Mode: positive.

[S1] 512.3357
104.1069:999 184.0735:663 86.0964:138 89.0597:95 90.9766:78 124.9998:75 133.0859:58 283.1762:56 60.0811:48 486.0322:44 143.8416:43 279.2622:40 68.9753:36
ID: A weak lead: LPC 16:0;O, C24H50NO8P, [M+H]+. Estimated probability 0.97. tR 4.9 min.
Peaks:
- 184.0735 = C5H15NO4P+
- 133.0859 = C6H13O3+
- 124.9998 = C2H6O4P+
- 104.1069 = C5H14NO+
- 89.0597 = C4H9O2+
- 86.0964 = C5H12N+
- 60.0811 = C3H10N+

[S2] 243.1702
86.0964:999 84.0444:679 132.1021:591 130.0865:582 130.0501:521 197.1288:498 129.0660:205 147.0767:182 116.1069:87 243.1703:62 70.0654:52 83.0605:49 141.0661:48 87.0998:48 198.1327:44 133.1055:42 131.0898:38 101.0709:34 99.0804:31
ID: Ion formula probably C12H23N2O3+. Estimated probability 0.83. tR 2.4 min.
Peaks:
- 243.1703 = precursor
- 197.1288 = C10H17N2O2+ (C2H6O lost)
- 147.0767 = C5H11N2O3+ (C7H12 lost)
- 141.0661 = C6H9N2O2+
- 132.1021 = C6H14NO2+
- 130.0865 = C6H12NO2+
- 130.0501 = C5H8NO3+
- 129.0660 = C5H9N2O2+
- 116.1069 = C6H14NO+
- 86.0964 = C5H12N+
- 84.0444 = C4H6NO+
- 83.0605 = C4H7N2+
- 70.0654 = C4H8N+

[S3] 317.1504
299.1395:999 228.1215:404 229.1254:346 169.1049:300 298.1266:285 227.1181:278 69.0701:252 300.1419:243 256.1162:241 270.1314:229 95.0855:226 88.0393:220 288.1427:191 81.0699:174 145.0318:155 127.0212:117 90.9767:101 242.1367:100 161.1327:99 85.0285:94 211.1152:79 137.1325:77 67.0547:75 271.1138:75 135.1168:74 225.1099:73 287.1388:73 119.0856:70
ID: Ion formula probably C17H21N2O4+. This scan alone may not settle the call. tR 3.7 min.

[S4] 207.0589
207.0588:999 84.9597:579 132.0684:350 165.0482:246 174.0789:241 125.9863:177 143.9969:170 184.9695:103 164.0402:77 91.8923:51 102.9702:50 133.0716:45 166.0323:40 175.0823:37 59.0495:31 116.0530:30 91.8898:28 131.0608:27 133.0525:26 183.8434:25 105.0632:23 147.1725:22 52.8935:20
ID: Likely calcium adduct ion: CaC4H15N4OS+. Estimated probability 0.54. tR 2.2 min.

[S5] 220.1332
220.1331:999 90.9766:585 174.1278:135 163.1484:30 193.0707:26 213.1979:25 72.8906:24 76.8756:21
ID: Ion formula C13H18NO2+; adduct and structure open. This scan alone may not settle the call. tR 1.3 min.

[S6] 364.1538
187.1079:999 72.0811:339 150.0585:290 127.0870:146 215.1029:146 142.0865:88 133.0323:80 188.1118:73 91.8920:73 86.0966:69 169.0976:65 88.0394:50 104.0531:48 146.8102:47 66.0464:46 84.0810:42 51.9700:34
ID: Tentatively Asp-Val-Met, CSCCC(NC(=O)C(NC(=O)C(N)CC(=O)O)C(C)C)C(=O)O or a related isomer (C14H25N3O6S, [M+H]+). Estimated probability 0.64. tR 1.1 min.
Possible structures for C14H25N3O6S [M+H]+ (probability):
- 0.64 Asp-Val-Met, CSCCC(NC(=O)C(NC(=O)C(N)CC(=O)O)C(C)C)C(=O)O
- 0.36 other
Peaks:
- 215.1029 = C9H15N2O4+
- 187.1079 = C8H15N2O3+
- 169.0976 = C8H13N2O2+
- 150.0585 = C5H12NO2S+
- 142.0865 = C7H12NO2+
- 133.0323 = C5H9O2S+
- 127.0870 = C6H11N2O+
- 104.0531 = C4H10NS+
- 88.0394 = C3H6NO2+
- 86.0966 = C5H12N+
- 84.0810 = C5H10N+
- 72.0811 = C4H10N+

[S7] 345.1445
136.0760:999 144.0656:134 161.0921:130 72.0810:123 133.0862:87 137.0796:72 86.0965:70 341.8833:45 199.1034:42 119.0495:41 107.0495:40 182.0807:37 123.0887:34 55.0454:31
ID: [M+H]+ of C18H20N2O5; probably Tyr-Tyr, NC(Cc1ccc(O)cc1)C(=O)NC(Cc1ccc(O)cc1)C(=O)O or a near isomer. Likely class: Carboxylic acids and derivatives. Estimated probability 0.88. tR 1.1 min.
Possible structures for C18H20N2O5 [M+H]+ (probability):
- 0.88 Tyr-Tyr, NC(Cc1ccc(O)cc1)C(=O)NC(Cc1ccc(O)cc1)C(=O)O
- 0.12 other
Peaks:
- 161.0921 = C6H13N2O3+
- 144.0656 = C6H10NO3+
- 136.0760 = C8H10NO+
- 119.0495 = C8H7O+
- 86.0965 = C5H12N+
- 72.0810 = C4H10N+

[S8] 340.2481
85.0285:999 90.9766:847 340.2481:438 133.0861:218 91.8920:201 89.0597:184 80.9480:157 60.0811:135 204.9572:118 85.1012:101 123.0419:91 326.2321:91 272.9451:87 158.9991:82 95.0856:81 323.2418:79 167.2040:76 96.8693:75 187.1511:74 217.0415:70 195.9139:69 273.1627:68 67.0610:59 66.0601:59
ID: Ion formula probably C19H34NO4+. Likely class: Fatty Acyls. Estimated probability 0.78. tR 4.0 min.
Peaks:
- 340.2481 = precursor
- 326.2321 = C18H32NO4+ (CH2 lost)
- 95.0856 = C7H11+
- 85.1012 = C6H13+
- 85.0285 = C4H5O2+
- 60.0811 = C3H10N+

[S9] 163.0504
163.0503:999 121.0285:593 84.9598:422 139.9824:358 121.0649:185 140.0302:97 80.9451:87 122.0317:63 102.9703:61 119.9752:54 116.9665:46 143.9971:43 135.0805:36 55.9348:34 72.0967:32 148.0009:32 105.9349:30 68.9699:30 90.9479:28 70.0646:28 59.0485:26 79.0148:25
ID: [M+H]+ of C8H6N2O2; best candidate, uncertain: Fenadiazole, Oc1ccccc1-c1nnco1. tR 1.5 min.

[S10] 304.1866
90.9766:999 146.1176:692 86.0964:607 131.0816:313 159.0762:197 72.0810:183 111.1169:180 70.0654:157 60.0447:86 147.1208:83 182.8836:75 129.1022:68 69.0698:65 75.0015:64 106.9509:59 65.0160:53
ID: C13H26N3O5+; most likely C13H25N3O5 as [M+H]+. No structure assigned. Estimated probability 0.91. tR 2.3 min.
Peaks:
- 159.0762 = C6H11N2O3+
- 146.1176 = C7H16NO2+
- 131.0816 = C5H11N2O2+
- 129.1022 = C6H13N2O+
- 111.1169 = C8H15+
- 86.0964 = C5H12N+
- 72.0810 = C4H10N+
- 70.0654 = C4H8N+
- 69.0698 = C5H9+
- 60.0447 = C2H6NO+

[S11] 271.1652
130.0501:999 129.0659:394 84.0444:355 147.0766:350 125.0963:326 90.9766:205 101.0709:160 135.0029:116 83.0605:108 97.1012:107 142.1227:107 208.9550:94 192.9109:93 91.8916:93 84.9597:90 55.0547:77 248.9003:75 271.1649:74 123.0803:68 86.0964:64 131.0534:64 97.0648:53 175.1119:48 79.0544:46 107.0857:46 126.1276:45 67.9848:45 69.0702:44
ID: Probably FA 8:1 amide of glutamine, C13H22N2O4, as [M+H]+. Estimated probability 0.74. tR 3.0 min.
Peaks:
- 271.1649 = precursor
- 175.1119 = C12H15O+ (CH8N2O3 lost)
- 147.0766 = C5H11N2O3+
- 142.1227 = C8H16NO+
- 130.0501 = C5H8NO3+
- 129.0659 = C5H9N2O2+
- 126.1276 = C8H16N+
- 125.0963 = C8H13O+
- 123.0803 = C8H11O+
- 107.0857 = C8H11+
- 101.0709 = C4H9N2O+
- 97.1012 = C7H13+
- 97.0648 = C6H9O+
- 86.0964 = C5H12N+
- 84.0444 = C4H6NO+
- 83.0605 = C4H7N2+
- 79.0544 = C6H7+
- 69.0702 = C5H9+
- 55.0547 = C4H7+

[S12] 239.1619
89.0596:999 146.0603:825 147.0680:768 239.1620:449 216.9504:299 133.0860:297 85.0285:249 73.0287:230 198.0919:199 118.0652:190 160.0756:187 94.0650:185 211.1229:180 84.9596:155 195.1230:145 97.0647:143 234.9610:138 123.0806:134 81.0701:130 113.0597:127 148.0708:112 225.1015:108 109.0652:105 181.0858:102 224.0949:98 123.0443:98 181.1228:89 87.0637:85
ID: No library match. No formula scored well. Low-mass fragments fit 133.0860 C6H13O3+, 89.0596 C4H9O2+, 73.0287 C3H5O2+. Often a marker: 133.0860 (polyethylene glycol unit), 89.0596 (polyethylene glycol unit); isomers are possible. tR 3.2 min.

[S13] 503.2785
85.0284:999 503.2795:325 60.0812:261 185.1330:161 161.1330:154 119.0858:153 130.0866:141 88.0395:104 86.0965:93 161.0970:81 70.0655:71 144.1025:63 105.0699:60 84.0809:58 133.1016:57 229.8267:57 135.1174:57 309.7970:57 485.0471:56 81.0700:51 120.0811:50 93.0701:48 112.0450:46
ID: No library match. Ranked ion formulas (unconfirmed): C24H43N2O7S+ (score 0.25, explains 78%). Low-mass fragments fit 161.1330 C12H17+, 133.1016 C10H13+, 130.0866 C6H12NO2+, 120.0811 C8H10N+, 119.0858 C9H11+, 105.0699 C8H9+, 88.0395 C3H6NO2+, 86.0965 C5H12N+, 85.0284 C4H5O2+, 84.0809 C5H10N+, 81.0700 C6H9+, 70.0655 C4H8N+, 60.0812 C3H10N+. Often a marker: 85.0284 (the acylcarnitine marker); isomers are possible. tR 2.8 min.

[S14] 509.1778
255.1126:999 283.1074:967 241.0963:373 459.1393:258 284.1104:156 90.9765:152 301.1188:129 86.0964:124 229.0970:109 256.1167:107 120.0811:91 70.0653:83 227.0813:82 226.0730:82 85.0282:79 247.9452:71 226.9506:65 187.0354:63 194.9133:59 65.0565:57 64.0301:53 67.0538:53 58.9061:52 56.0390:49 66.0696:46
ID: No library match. No formula scored well. Low-mass fragments fit 120.0811 C8H10N+, 86.0964 C5H12N+, 85.0282 C4H5O2+, 70.0653 C4H8N+, 67.0538 C5H7+. tR 3.0 min.

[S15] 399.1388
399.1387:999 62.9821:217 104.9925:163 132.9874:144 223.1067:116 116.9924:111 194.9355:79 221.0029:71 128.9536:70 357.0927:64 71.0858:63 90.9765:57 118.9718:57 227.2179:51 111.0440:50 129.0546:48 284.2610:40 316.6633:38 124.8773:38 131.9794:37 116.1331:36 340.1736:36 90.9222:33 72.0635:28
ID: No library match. No formula scored well. Neutral losses: C3H6 to 357.0927, C6H8O6 to 223.1067. Low-mass fragments fit 129.0546 C6H9O3+, 111.0440 C6H7O2+, 71.0858 C5H11+. tR 3.8 min.

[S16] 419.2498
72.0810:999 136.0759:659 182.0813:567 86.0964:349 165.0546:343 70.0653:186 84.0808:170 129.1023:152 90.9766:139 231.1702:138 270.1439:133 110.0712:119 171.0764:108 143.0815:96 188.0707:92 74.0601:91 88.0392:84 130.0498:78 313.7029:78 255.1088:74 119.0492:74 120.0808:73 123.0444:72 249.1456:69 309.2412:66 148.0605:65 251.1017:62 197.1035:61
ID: C18H35N4O7+; most likely C18H34N4O7 as [M+H]+. No structure assigned. This scan alone may not settle the call. Estimated probability 0.91. tR 2.3 min.
Possible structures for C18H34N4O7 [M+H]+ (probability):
- 0.07 CC(C)CC(NC(=O)C(CO)NC(=O)C(NC(=O)C(N)C(C)C)C(C)O)C(=O)O (in silico)
- 0.04 CCC(C)C(NC(=O)C(CO)NC(=O)C(NC(=O)C(N)C(C)C)C(C)O)C(=O)O (in silico)
- 0.89 other
Peaks:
- 249.1456 = C10H21N2O5+
- 231.1702 = C11H23N2O3+
- 197.1035 = C8H13N4O2+
- 188.0707 = C11H10NO2+
- 182.0813 = C9H12NO3+
- 171.0764 = C7H11N2O3+
- 165.0546 = C9H9O3+
- 148.0605 = C5H10NO4+
- 143.0815 = C6H11N2O2+
- 136.0759 = C8H10NO+
- 130.0498 = C5H8NO3+
- 129.1023 = C6H13N2O+
- 123.0444 = C7H7O2+
- 120.0808 = C8H10N+
- 119.0492 = C8H7O+
- 110.0712 = C5H8N3+
- 88.0392 = C3H6NO2+
- 86.0964 = C5H12N+
- 84.0808 = C5H10N+
- 74.0601 = C3H8NO+
- 72.0810 = C4H10N+
- 70.0653 = C4H8N+

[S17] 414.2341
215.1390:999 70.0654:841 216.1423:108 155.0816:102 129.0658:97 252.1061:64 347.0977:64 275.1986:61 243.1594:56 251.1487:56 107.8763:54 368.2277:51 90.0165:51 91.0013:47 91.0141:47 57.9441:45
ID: C18H32N5O6+; most likely C18H31N5O6 as [M+H]+. No structure assigned. Estimated probability 0.71. tR 1.0 min.
Peaks:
- 251.1487 = C11H23O6+
- 243.1594 = C13H23O4+
- 215.1390 = C10H19N2O3+
- 155.0816 = C7H11N2O2+
- 129.0658 = C5H9N2O2+
- 70.0654 = C4H8N+

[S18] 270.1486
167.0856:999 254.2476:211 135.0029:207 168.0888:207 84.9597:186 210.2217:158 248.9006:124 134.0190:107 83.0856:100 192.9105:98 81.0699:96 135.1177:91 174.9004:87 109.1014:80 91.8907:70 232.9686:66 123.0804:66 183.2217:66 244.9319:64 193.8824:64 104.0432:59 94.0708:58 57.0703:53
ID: Ion formula probably C17H20NO2+. Some main peaks are unassigned, so the spectrum may be mixed. tR 4.4 min.

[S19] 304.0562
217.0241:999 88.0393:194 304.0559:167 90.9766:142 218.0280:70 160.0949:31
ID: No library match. Ranked ion formulas (unconfirmed): C13H10N3O6+ (score 0.95, explains 60%). Top candidate: [M+H]+ of C13H9N3O6. Low-mass fragments fit 88.0393 C3H6NO2+. tR 2.5 min.

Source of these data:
Sample origin: Homo sapiens
MS platform: Q Exactive
Study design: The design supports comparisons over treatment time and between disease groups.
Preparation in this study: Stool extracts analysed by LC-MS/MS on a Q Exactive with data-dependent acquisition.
Run details: material: feces; time: week 0; clinical group: Crohn's disease
Project: Untargeted Metabolomics Samples UCSD
Tags: untargeted metabolomics, LCMS
Accession: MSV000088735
